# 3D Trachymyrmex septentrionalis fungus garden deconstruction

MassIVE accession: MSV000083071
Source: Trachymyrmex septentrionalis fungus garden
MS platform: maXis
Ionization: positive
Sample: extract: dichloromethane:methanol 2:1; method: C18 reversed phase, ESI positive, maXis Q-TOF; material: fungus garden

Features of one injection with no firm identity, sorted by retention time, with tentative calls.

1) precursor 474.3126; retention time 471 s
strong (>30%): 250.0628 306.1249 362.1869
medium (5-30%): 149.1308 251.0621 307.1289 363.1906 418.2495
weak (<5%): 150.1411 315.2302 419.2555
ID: Best ion formula, uncertain: C28H45NO3P+. Class: Benzene and substituted derivatives. Confidence 0.72.
Fragment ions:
250.0628 = C12H13NO3P+
306.1249 = C16H21NO3P+
362.1869 = C20H29NO3P+
418.2495 = C24H37NO3P+
Ranked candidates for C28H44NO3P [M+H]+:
CC(C)(C)c1ccc(OP(N)(=O)Oc2ccc(C(C)(C)C)cc2C(C)(C)C)c(C(C)(C)C)c1 (in silico): 18%
other: 82%

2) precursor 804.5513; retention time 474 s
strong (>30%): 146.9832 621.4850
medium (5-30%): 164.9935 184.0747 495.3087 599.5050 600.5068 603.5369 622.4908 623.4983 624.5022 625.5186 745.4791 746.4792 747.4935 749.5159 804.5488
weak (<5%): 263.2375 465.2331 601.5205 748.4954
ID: Best ion formula, uncertain: C44H80NNaO8P+. Class: Glycerophospholipids. Confidence 0.77.
Fragment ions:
146.9832 = C2H5NaO4P+
164.9935 = C2H7NaO5P+
263.2375 = C18H31O+
745.4791 = C41H71NaO8P+
746.4792 = C40H70NNaO8P+
747.4935 = C41H73NaO8P+
804.5488 = C44H80NNaO8P+ precursor

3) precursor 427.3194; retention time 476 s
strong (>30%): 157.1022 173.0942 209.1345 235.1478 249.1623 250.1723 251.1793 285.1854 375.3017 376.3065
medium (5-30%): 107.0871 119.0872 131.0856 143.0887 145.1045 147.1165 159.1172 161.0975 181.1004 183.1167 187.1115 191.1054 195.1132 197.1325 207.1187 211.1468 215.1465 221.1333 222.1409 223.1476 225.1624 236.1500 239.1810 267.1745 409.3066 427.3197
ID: Ion formula C28H43O3+; adduct and structure open. A better scan would help confirm this.

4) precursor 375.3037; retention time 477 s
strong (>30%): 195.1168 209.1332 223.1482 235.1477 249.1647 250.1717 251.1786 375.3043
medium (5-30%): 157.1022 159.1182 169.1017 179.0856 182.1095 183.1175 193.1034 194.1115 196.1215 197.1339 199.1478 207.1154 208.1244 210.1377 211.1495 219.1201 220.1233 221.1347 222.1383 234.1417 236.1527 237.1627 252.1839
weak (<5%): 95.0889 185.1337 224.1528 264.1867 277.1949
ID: Best ion formula, uncertain: C28H39+. Possibly formed in the source. Confidence 0.87.
Fragment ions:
157.1022 = C12H13+
159.1182 = C12H15+
169.1017 = C13H13+
179.0856 = C14H11+
183.1175 = C14H15+
185.1337 = C14H17+
195.1168 = C15H15+
197.1339 = C15H17+
199.1478 = C15H19+
208.1244 = C16H16+•
209.1332 = C16H17+
211.1495 = C16H19+
221.1347 = C17H17+
223.1482 = C17H19+
234.1417 = C18H18+•
235.1477 = C18H19+
249.1647 = C19H21+
250.1717 = C19H22+•
251.1786 = C19H23+
277.1949 = C21H25+
375.3043 = C28H39+ precursor

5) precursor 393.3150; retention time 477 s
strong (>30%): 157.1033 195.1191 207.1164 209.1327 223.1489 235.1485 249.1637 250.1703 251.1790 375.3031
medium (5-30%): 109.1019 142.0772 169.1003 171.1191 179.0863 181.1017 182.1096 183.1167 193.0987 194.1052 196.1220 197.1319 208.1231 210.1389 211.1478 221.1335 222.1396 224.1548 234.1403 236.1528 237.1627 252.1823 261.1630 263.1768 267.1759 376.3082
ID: Best ion formula, uncertain: C28H41O+. Confidence 0.86.
Fragment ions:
109.1019 = C8H13+
179.0863 = C14H11+
181.1017 = C14H13+
183.1167 = C14H15+
197.1319 = C15H17+
207.1164 = C16H15+
209.1327 = C16H17+
211.1478 = C16H19+
221.1335 = C17H17+
222.1396 = C17H18+•
223.1489 = C17H19+
234.1403 = C18H18+•
235.1485 = C18H19+
249.1637 = C19H21+
251.1790 = C19H23+
267.1759 = C19H23O+

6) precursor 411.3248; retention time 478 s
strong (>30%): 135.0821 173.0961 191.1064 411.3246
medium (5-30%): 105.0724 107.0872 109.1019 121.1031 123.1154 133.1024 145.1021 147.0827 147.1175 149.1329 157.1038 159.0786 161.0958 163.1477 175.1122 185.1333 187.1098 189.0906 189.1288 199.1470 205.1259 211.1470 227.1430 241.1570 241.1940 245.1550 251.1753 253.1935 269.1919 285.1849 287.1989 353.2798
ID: Ion formula C28H43O2+; adduct and structure open. Class: Steroids and steroid derivatives. A better scan would help confirm this. Confidence 0.97.
Fragment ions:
109.1019 = C8H13+
133.1024 = C10H13+
145.1021 = C11H13+
147.1175 = C11H15+
149.1329 = C11H17+
161.0958 = C11H13O+
163.1477 = C12H19+
173.0961 = C12H13O+
175.1122 = C12H15O+
185.1333 = C14H17+
189.0906 = C12H13O2+
189.1288 = C13H17O+
191.1064 = C12H15O2+
227.1430 = C16H19O+
245.1550 = C16H21O2+
269.1919 = C19H25O+
285.1849 = C19H25O2+
411.3246 = C28H43O2+ precursor
Ranked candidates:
Ergosterol peroxide, CC(C)C(C)C=CC(C)C1CCC2C1(C)CCC1C23C=CC2(CC(O)CCC12C)OO3 as [M+H-H2O]+: 11%
C=C(CCC(C)C1CCC2C3=C(CCC21C)C1(C)CCC(O)CC1=CC3=O)C(C)C as [M+H]+ (in silico): 5%
cyathisterone, CC(C)C(C)C=CC(C)C1CCC2C3=CC(=O)C4CC(=O)CCC4(C)C3CCC21C as [M+H]+: 3%
other: 81%

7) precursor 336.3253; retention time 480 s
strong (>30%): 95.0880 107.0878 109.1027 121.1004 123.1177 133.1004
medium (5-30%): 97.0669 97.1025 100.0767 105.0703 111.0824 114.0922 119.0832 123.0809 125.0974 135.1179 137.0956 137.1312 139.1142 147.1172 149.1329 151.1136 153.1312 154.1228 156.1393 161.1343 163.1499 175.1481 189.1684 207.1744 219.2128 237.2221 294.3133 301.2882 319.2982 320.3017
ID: Best ion formula, uncertain: C22H42NO+. A better scan would help confirm this.

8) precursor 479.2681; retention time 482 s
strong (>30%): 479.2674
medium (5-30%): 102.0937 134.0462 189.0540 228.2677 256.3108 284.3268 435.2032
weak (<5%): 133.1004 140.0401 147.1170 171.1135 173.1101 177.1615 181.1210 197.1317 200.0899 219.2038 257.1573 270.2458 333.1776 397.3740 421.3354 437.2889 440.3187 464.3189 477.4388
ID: Best ion formula, uncertain: C28H41NaO3P+. Another ion of the same compound would help confirm this.
